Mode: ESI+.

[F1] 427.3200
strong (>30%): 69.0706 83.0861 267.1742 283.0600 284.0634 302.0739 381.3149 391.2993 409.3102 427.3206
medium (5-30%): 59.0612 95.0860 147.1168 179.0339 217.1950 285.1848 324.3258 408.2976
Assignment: Best ion formula, uncertain: C28H43O3+. Estimated probability 0.86. Elutes at 51.8 min.
Annotated peaks: 69.0706 C5H9+; 83.0861 C6H11+; 95.0860 C7H11+; 147.1168 C11H15+; 217.1950 C16H25+; 267.1742 C19H23O+; 285.1848 C19H25O2+; 381.3149 C27H41O+ (CH2O2 lost); 391.2993 C28H39O+ (2 H2O lost); 409.3102 C28H41O2+ (H2O lost); 427.3206 C28H43O3+ (precursor)

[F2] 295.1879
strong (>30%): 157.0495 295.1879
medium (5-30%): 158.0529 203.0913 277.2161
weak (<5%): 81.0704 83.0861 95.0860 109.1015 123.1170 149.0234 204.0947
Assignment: Best ion formula, uncertain: C15H28NaO4+. Another ion of the same compound would help confirm this. Elutes at 51.8 min.

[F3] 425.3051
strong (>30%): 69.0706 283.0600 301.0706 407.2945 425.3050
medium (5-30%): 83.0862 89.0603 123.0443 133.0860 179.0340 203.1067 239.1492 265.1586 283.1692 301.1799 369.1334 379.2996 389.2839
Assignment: Best ion formula, uncertain: C28H41O3+. Elutes at 51.9 min.

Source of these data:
Sample origin: Aspergillus nidulans
Mass spectrometer: Q Exactive
Preparation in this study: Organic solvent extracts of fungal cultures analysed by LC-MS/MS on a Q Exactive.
Strain: FGSC A4
Extract: organic solvent extract
Genotype: wild type
Data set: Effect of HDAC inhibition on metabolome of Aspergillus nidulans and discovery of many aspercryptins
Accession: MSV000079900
